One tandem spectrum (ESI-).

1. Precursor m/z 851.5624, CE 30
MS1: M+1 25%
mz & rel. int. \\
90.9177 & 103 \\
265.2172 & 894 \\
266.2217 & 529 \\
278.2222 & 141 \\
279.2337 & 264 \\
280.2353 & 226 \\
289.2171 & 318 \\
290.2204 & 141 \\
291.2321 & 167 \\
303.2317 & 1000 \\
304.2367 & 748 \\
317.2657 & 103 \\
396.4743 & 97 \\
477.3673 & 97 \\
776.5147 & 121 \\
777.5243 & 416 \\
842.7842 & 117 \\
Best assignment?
The ion is C47H81NO10P-. The selected precursor is its M+1 isotope peak. RT 7.9 min.

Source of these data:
Sample origin: Caenorhabditis elegans
Instrument: Thermo Orbitrap ID-X Tribrid
Method: negative mode lipidomics, C18
Time: day 1 adult
Genotype: wild type
Material: whole worms (day 1 adults)
Medium: NGM plates with OP50, 51 mM NaCl
Sample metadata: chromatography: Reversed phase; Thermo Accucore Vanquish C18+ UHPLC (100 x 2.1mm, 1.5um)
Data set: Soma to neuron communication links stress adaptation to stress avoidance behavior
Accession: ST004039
